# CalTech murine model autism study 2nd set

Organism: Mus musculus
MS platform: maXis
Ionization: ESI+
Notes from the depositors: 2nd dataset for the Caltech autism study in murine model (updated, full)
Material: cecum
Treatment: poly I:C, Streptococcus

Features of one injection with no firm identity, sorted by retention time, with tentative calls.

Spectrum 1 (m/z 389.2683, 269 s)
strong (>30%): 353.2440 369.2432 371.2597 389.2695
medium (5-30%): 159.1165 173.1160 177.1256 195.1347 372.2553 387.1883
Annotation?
The ion is C24H37O4+.

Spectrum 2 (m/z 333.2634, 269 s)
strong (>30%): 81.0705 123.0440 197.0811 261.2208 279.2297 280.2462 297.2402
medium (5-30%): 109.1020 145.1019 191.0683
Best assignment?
Best ion formula, uncertain: C18H37O5+. Much of the strong signal is not assigned to this ion.

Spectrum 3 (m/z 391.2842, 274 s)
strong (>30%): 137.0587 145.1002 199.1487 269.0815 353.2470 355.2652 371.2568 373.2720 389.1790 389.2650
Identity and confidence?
The ion is C24H39O4+.

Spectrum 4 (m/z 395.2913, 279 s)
strong (>30%): 377.2813 [C22H37N2O3+ (H2O lost)] 395.2893 [C22H39N2O4+ (precursor)]
medium (5-30%): 87.0917 [C4H11N2+] 273.1893 330.2422 [C21H32NO2+ (CH7NO2 lost)] 357.2463 359.2704 [C22H35N2O2+ (2 H2O lost)] 378.2823
weak (<5%): 245.1879 339.2302 [C18H31N2O4+ (C4H8 lost)]
What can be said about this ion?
Best ion formula, uncertain: C22H39N2O4+. Estimated probability 0.82.

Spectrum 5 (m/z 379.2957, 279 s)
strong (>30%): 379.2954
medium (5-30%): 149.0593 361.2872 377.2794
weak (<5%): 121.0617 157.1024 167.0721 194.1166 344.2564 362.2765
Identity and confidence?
Best ion formula, uncertain: C22H39N2O3+.

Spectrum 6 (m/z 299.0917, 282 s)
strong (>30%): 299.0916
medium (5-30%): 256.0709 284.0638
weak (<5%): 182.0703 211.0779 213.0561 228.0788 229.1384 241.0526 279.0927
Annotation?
Unassigned.

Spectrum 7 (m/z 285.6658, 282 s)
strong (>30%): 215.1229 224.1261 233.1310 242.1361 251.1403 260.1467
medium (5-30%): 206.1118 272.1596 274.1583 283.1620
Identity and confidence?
Unassigned.

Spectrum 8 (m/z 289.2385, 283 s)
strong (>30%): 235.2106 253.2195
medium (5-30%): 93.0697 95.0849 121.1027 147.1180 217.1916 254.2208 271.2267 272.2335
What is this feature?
Best ion formula, uncertain: C16H33O4+.

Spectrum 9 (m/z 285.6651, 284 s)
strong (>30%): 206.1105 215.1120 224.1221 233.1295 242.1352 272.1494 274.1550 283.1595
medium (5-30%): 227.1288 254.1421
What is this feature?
Not annotated.

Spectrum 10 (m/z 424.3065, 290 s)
strong (>30%): 353.2478 [C24H33O2+ (H9NO3 lost)] 371.2590 [C24H35O3+ (2 H2O + NH3 lost)] 389.2700 [C24H37O4+ (H2O + NH3 lost)] 407.2783 [C24H39O5+ (NH3 lost)]
medium (5-30%): 211.1468 [C16H19+] 335.2380 [C24H31O+ (H11NO4 lost)] 354.2533 390.2683 408.2826 424.3075 [C24H42NO5+ (precursor)]
Which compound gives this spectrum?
[M+NH4]+ of C24H38O5; probably 3-alpha-7-beta-12-keto, CC(CCC(=O)O)C1CCC2C3C(O)CC4CC(O)CCC4(C)C3CC(=O)C12C or a near isomer. Estimated probability 0.88.
Ranked candidates for C24H38O5 [M+NH4]+: 48% 3-alpha-7-beta-12-keto, CC(CCC(=O)O)C1CCC2C3C(O)CC4CC(O)CCC4(C)C3CC(=O)C12C; 3% 3alpha,12beta-Dihydroxy-11-oxo-5beta-cholan-24-oic Acid, CC(CCC(=O)O)C1CCC2C3CCC4CC(O)CCC4(C)C3C(=O)C(O)C12C; 49% other

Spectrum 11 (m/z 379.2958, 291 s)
strong (>30%): 361.2863 [C22H37N2O2+ (H2O lost)] 379.2960 [C22H39N2O3+ (precursor)]
medium (5-30%): 273.1852 344.2595 [C22H34NO2+ (H2O + NH3 lost)] 362.2821
weak (<5%): 163.0740 245.1885 [C17H25O+ (C5H14N2O2 lost)] 293.1391 348.2910 365.3135
What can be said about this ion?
Ion C22H39N2O3+, likely [M+H]+ of C22H38N2O3; structure open. Estimated probability 0.78.

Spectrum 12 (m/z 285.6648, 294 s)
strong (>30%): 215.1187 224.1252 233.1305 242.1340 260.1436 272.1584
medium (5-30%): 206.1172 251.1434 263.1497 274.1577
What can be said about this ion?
Not annotated.

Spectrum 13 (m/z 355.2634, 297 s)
strong (>30%): 355.2635 [C24H35O2+ (precursor)]
medium (5-30%): 147.1164 [C11H15+] 159.1159 [C12H15+ (C12H20O2 lost)] 179.0338 337.2530 [C24H33O+ (H2O lost)]
weak (<5%): 133.1012 [C10H13+] 135.1163 [C10H15+] 161.1324 [C12H17+ (C12H18O2 lost)] 173.1335 [C13H17+ (C11H18O2 lost)] 213.1645 [C16H21+ (C8H14O2 lost)]
What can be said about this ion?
Ion C24H35O2+, likely [M+H-2H2O]+ of C24H38O4; structure open. Estimated probability 0.72.
Ranked candidates for C24H38O4 [M+H-2H2O]+: 11% CC(CCC(=O)O)C1CCC2C3CC(=O)C4CC(O)CCC4(C)C3CCC12C; 8% 7alpha-hydroxy-3-oxo-5beta-cholan-24-oate, CC(CCC(=O)O)C1CCC2C3C(O)CC4CC(=O)CCC4(C)C3CCC12C; 81% other

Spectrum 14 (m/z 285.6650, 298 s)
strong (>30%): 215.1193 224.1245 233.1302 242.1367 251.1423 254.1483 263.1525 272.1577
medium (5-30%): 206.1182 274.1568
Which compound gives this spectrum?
No annotation.

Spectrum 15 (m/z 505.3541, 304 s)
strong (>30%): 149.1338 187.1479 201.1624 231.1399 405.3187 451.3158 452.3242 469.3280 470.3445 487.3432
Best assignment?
Ion C30H49O6+, likely [M+H]+ of C30H48O6; structure open.

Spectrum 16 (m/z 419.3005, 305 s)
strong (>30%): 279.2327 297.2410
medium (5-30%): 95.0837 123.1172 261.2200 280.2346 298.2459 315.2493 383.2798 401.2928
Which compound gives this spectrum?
Losses from the precursor: 2 H2O to 383.2798. By mass alone: 123.1172 C9H15+. Candidate ion formulas, none certain: C23H39N4O3+ (72% of fragment height).

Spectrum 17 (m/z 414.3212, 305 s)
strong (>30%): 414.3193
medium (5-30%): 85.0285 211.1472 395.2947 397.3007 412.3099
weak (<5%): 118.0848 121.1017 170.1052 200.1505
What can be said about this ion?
Best ion formula, uncertain: C23H44NO5+. A better scan would help confirm this.

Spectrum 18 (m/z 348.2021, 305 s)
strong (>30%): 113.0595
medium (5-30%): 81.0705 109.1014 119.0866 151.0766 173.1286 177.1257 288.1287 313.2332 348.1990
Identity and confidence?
By mass alone: 119.0866 C9H11+, 109.1014 C8H13+, 81.0705 C6H9+.

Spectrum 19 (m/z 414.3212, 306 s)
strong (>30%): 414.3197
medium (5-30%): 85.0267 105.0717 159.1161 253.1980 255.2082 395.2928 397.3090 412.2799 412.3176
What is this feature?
Best ion formula, uncertain: C23H44NO5+. A better scan would help confirm this.

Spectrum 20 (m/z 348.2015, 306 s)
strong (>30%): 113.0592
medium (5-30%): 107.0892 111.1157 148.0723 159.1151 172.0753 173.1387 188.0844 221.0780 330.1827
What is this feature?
By mass alone: 173.1387 C7H17N4O+, 111.1157 C8H15+.

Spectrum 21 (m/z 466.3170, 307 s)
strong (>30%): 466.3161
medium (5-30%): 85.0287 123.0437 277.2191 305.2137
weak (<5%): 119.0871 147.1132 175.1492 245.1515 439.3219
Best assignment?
Best ion formula, uncertain: C26H44NO6+. A better scan would help confirm this.

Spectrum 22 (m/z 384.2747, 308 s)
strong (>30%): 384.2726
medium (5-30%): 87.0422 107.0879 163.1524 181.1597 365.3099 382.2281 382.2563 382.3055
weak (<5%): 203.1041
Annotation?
Best ion formula, uncertain: C21H38NO5+.

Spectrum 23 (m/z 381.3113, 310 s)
strong (>30%): 363.2982 [C22H39N2O2+ (H2O lost)] 381.3116 [C22H41N2O3+ (precursor)]
medium (5-30%): 163.0760 [C10H11O2+] 205.1546 [C9H21N2O3+ (C13H20 lost)] 247.2065 [C17H27O+ (C5H14N2O2 lost)] 275.1980 292.2253 [C18H30NO2+ (C4H11NO lost)] 346.2768 347.2585 364.3030
Identity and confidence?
Best ion formula, uncertain: C22H41N2O3+. Estimated probability 0.82.

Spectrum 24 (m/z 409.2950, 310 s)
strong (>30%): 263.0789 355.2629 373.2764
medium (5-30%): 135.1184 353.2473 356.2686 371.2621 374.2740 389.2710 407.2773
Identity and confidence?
The ion is C24H41O5+.

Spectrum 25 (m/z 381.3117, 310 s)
strong (>30%): 363.2996 [C22H39N2O2+ (H2O lost)] 381.3111 [C22H41N2O3+ (precursor)]
medium (5-30%): 292.2299 346.2741 [C22H36NO2+ (H2O + NH3 lost)] 364.3034
weak (<5%): 163.0746 [C10H11O2+] 275.1982 365.3146 379.2127 379.2413
Identity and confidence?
Best ion formula, uncertain: C22H41N2O3+. Estimated probability 0.82.

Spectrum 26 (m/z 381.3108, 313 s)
strong (>30%): 363.3029 [C22H39N2O2+ (H2O lost)] 381.3118 [C22H41N2O3+ (precursor)]
medium (5-30%): 135.0792 [C9H11O+] 151.0727 163.0740 275.2028 292.2299 346.2728 [C22H36NO2+ (H2O + NH3 lost)] 364.3101 [C22H40N2O2+•] 379.2445
What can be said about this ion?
Best ion formula, uncertain: C22H41N2O3+. Estimated probability 0.82.

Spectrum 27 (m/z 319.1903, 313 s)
strong (>30%): 165.0907 [C10H13O2+ (C9H14O2 lost)] 203.1080 [C13H15O2+ (C6H12O2 lost)] 301.1783 [C19H25O3+ (H2O lost)] 319.1884 [C19H27O4+ (precursor)]
medium (5-30%): 149.0970 [C10H13O+ (C9H14O3 lost)] 175.0797 255.1760 [C18H23O+ (CH2O2 + H2O lost)] 273.1871 283.1719 302.1883 [C19H26O3+•]
What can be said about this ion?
Ion C19H27O4+, likely [M+H]+ of C19H26O4; structure open. Estimated probability 0.82.

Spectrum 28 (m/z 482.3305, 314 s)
strong (>30%): 75.0272 [C3H7S+] 92.0535 [C3H10NS+] 446.3093 [C27H44NO2S+ (2 H2O lost)] 464.3205 [C27H46NO3S+ (H2O lost)] 482.3312 [C27H48NO4S+ (precursor)]
medium (5-30%): 213.1647 [C16H21+] 337.2535 428.2900 434.3303 465.3217
Identity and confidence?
Ion C27H48NO4S+, likely [M+H]+ of C27H47NO4S; structure open. A better scan would help confirm this. Estimated probability 0.90.
Ranked candidates for C27H47NO4S [M+H]+: 24% CSCCNC(=O)CCC(C)C1CCC2C3C(O)C(O)C4CC(O)CCC4(C)C3CCC12C; 10% CSCCNC(=O)CCC(C)C1CCC2C3C(O)CC4CC(O)CCC4(C)C3CC(O)C12C; 7% CSCCNC1CCC2(C)C(C1)CC(O)C1C2CC(O)C2(C)C(C(C)CCC(=O)O)CCC12; 59% other

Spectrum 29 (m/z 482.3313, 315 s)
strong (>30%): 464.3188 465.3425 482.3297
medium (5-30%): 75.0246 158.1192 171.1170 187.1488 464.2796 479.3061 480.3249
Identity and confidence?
The ion is C27H48NO4S+. A better scan would help confirm this.

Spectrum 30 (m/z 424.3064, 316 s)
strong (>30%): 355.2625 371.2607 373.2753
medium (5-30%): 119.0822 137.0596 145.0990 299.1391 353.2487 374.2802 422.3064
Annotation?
The ion is C24H42NO5+.
